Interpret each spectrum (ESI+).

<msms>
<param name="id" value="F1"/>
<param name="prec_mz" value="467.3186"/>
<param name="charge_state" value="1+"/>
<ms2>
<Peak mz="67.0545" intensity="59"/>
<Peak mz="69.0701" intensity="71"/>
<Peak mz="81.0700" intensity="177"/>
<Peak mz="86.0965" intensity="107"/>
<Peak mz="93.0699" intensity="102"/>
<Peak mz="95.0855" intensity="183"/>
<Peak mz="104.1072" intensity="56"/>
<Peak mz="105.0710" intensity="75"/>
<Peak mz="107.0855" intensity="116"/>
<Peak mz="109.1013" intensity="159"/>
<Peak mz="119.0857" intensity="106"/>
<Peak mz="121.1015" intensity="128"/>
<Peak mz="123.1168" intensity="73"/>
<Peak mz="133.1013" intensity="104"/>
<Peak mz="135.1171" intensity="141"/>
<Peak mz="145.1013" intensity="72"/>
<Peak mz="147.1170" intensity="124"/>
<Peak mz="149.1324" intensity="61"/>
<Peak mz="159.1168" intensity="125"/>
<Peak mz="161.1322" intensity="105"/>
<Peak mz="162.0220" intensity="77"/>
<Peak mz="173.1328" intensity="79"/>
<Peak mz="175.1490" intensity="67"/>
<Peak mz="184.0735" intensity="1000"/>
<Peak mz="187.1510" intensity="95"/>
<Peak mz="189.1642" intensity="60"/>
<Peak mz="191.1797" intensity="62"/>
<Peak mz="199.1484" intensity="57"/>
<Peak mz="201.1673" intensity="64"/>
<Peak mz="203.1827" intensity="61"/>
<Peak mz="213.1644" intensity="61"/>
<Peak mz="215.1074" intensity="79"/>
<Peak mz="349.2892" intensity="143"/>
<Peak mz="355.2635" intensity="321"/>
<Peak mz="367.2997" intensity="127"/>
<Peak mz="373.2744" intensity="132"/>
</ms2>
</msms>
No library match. No confident formula. By mass alone: 173.1328 C13H17+, 161.1322 C12H17+, 159.1168 C12H15+, 149.1324 C11H17+, 147.1170 C11H15+, 145.1013 C11H13+, 135.1171 C10H15+, 133.1013 C10H13+, 123.1168 C9H15+, 121.1015 C9H13+, 119.0857 C9H11+, 109.1013 C8H13+, 107.0855 C8H11+, 104.1072 C5H14NO+, 95.0855 C7H11+, 93.0699 C7H9+, 86.0965 C5H12N+, 81.0700 C6H9+, 69.0701 C5H9+, 67.0545 C5H7+. RT = 4.8 min

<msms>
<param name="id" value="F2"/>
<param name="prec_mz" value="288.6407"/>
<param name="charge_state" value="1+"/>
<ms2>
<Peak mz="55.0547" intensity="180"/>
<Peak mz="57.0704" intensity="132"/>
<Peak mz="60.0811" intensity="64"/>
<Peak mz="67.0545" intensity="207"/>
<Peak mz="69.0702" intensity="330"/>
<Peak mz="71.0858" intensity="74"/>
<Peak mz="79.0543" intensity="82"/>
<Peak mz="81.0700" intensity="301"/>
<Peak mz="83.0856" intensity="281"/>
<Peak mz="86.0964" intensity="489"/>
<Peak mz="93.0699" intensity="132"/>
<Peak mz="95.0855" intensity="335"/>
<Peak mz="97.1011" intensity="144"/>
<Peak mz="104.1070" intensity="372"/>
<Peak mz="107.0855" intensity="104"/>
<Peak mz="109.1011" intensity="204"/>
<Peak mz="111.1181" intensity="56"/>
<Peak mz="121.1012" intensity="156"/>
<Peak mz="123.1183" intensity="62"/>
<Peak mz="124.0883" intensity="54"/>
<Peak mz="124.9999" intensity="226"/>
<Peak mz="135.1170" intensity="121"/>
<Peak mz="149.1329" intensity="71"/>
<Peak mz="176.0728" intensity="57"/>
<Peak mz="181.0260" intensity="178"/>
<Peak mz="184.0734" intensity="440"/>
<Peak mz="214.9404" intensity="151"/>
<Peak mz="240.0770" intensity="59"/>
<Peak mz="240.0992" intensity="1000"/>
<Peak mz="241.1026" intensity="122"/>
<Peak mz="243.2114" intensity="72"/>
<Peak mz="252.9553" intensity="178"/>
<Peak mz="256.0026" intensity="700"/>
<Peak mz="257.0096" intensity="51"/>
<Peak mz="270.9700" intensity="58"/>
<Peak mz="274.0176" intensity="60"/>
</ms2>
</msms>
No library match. No confident formula. By mass alone: 86.0964 C5H12N+, 83.0856 C6H11+, 81.0700 C6H9+, 79.0543 C6H7+, 71.0858 C5H11+, 69.0702 C5H9+, 67.0545 C5H7+, 60.0811 C3H10N+, 57.0704 C4H9+, 55.0547 C4H7+. RT = 5.3 min

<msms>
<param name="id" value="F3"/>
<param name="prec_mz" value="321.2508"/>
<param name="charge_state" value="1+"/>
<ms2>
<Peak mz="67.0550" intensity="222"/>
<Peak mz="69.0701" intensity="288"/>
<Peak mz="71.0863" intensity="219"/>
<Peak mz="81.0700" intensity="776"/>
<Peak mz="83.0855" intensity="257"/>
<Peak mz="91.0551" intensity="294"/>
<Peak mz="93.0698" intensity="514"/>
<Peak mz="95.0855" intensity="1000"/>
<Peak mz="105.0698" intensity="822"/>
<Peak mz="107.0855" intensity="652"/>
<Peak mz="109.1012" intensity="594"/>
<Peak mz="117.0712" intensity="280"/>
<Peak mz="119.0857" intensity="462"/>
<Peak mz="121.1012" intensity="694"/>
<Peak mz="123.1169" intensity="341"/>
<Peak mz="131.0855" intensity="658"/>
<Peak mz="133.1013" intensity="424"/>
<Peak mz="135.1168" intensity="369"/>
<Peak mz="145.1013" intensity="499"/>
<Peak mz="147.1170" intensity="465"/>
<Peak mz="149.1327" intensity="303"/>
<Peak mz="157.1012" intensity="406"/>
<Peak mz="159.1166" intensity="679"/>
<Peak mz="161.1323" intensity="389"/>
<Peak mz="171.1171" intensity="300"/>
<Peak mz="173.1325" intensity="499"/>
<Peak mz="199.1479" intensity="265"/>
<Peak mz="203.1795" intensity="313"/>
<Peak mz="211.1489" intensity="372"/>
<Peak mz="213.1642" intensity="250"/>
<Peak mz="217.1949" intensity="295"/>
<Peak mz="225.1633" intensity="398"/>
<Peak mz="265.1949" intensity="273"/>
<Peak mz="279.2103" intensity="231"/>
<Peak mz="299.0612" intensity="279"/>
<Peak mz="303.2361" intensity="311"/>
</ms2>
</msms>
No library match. No confident formula. By mass alone: 123.1169 C9H15+, 121.1012 C9H13+, 119.0857 C9H11+, 109.1012 C8H13+, 107.0855 C8H11+, 105.0698 C8H9+, 95.0855 C7H11+, 93.0698 C7H9+, 91.0551 C7H7+, 83.0855 C6H11+, 81.0700 C6H9+, 71.0863 C5H11+, 69.0701 C5H9+, 67.0550 C5H7+. RT = 5.0 min

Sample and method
Species: Mus musculus
Mass spectrometer: Q-Exactive
Preparation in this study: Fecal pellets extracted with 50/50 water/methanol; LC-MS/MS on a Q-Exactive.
This injection: latitude and longitude as deposited: 32.84 N, 117.26 W; time: collection 9; genotype: LDLR knockout; setting: In chamber; dose: 6 weeks; cage: 5; material: feces; treatment: intermittent hypoxia (IHH); medium: high-fat diet; extract: 50/50 water/methanol
Study: Mouse Fecal Metabolites
